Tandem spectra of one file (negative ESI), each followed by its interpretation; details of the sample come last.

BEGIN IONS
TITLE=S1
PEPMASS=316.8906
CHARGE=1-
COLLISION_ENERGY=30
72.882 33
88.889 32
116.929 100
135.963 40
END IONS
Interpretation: Reads as inorganic or metal-containing ion. Confidence 0.65. RT 202 s.

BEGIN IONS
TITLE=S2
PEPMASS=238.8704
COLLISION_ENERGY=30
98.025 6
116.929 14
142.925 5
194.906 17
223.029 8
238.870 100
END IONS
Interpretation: Reads as inorganic or metal-containing ion. Confidence 0.80. RT 201 s.

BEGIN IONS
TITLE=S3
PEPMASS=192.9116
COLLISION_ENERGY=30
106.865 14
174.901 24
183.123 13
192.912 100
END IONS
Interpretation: Reads as inorganic or metal-containing ion. A better scan would help confirm this. Confidence 0.78. RT 199 s.

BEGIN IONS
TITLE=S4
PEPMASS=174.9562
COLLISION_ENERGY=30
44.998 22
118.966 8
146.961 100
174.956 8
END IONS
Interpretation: Reads as inorganic or metal-containing ion. A better scan would help confirm this. Confidence 0.78. RT 197 s.

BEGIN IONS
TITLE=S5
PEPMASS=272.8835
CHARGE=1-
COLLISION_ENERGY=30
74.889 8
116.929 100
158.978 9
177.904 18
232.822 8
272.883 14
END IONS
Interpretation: Reads as inorganic or metal-containing ion. Confidence 0.80. RT 199 s.

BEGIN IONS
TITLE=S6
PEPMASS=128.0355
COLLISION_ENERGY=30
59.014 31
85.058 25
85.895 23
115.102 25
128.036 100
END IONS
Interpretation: Ion C5H6NO3-, likely [M-H]- of C5H7NO3; structure open. RT 203 s.

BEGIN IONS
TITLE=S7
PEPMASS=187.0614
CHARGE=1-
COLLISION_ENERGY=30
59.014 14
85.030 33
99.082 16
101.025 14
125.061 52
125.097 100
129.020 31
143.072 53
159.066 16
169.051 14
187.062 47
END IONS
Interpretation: Ion C8H11O5-, likely [M-H]- of C8H12O5; structure open. Confidence 0.78. RT 200 s.
Structure candidates for C8H12O5 [M-H]-, most likely first: 5-ethyl-5-hydroxy-2,2-dimethyl-1,3-dioxane-4,6-dione, CCC1(O)C(=O)OC(C)(C)OC1=O: 17% | 3-(2,2-dimethyl-5-oxo-1,3-dioxolan-4-yl)propanoic acid, CC1(C)OC(=O)C(CCC(=O)O)O1: 11% | other: 72%
Annotated peaks: 59.014 C2H3O2- loss of C6H8O3 | 85.030 C4H5O2- loss of C4H6O3 | 99.082 C6H11O- loss of C2O4 | 101.025 C4H5O3- loss of C4H6O2 | 125.061 C7H9O2- loss of CH2O3 | 129.020 C5H5O4- loss of C3H6O | 143.072 C7H11O3- loss of CO2 | 159.066 C7H11O4- loss of CO | 169.051 C8H9O4- loss of H2O | 187.062 precursor

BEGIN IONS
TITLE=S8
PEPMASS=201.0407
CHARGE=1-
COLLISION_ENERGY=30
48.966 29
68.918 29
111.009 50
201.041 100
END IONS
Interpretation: Best ion formula, uncertain: C8H9O6-. RT 196 s.

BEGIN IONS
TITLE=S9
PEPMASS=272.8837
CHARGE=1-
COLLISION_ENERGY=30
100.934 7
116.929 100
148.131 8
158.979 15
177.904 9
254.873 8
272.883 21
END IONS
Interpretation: Reads as inorganic or metal-containing ion. Confidence 0.80. RT 203 s.

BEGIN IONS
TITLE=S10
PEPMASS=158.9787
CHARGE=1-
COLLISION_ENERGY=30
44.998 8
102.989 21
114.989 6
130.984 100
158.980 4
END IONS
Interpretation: Likely magnesium adduct ion: MgC3H3O6-. Confidence 0.86. RT 202 s.

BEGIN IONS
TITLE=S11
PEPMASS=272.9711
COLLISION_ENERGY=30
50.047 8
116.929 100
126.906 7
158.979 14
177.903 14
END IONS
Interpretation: Reads as inorganic or metal-containing ion. Confidence 0.80. The spectrum may be mixed. RT 202 s.

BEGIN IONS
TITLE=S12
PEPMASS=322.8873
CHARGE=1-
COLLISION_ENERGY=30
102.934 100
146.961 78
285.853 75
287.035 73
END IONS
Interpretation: Reads as inorganic or metal-containing ion. Confidence 0.65. RT 201 s.

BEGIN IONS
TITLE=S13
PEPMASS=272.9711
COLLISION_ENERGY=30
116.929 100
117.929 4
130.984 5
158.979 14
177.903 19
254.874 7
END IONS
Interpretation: Reads as inorganic or metal-containing ion. Confidence 0.80. The spectrum may be mixed. RT 197 s.

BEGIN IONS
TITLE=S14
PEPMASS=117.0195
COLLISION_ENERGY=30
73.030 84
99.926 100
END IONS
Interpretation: [M-H]- of C4H6O4, probably Succinic acid, O=C(O)CCC(=O)O. The spectrum may be mixed. RT 199 s.

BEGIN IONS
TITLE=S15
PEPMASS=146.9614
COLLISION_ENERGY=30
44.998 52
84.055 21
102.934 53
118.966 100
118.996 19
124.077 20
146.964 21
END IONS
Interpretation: Reads as inorganic or metal-containing ion. A better scan would help confirm this. Confidence 0.78. RT 203 s.

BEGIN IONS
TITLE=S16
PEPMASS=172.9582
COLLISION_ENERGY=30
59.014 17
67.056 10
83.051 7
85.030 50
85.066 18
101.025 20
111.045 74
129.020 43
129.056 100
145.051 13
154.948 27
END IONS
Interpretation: No confident formula. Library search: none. The spectrum may be mixed. RT 200 s.

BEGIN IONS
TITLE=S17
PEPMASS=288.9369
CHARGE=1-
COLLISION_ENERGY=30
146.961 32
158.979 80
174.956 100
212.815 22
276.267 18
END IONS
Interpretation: Reads as inorganic or metal-containing ion. Confidence 0.65. RT 200 s.

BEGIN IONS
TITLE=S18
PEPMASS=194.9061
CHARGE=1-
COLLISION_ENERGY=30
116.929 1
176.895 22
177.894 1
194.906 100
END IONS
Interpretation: Reads as inorganic or metal-containing ion. Confidence 0.80. RT 200 s.

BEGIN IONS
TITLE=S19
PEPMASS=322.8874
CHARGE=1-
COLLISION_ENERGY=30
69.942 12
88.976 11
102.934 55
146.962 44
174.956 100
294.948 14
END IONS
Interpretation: Reads as inorganic or metal-containing ion. Confidence 0.80. RT 197 s.

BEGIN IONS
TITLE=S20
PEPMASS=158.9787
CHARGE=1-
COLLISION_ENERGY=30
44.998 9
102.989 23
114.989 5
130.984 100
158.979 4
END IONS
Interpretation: Likely magnesium adduct ion: MgC3H3O6-. Confidence 0.86. RT 198 s.

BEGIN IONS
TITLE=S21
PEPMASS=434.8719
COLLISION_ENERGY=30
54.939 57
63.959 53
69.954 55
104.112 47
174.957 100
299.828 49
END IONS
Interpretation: Reads as inorganic or metal-containing ion. Confidence 0.65. RT 197 s.

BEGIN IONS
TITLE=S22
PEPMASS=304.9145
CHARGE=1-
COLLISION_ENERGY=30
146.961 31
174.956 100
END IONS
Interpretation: Reads as inorganic or metal-containing ion. Confidence 0.80. RT 201 s.

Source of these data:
Acquired on: Thermo Orbitrap Exploris 120
Study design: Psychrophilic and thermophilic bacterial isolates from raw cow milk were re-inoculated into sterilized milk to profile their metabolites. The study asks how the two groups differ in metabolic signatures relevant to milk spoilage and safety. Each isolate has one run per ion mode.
Preparation in this study: Milk culture extracted with methanol and methyl tert-butyl ether, filtered 0.22 um; reversed-phase UHPLC (HSS T3) on Orbitrap, full scan m/z 70-1050, positive and negative ESI; Compound Discoverer.
Run details: treatment: thermophilic isolate inoculated, 55 C for 48 hours; material: sterilized milk culture; strain: isolate ER1; group: thermophile; method: negative ion mode
Title: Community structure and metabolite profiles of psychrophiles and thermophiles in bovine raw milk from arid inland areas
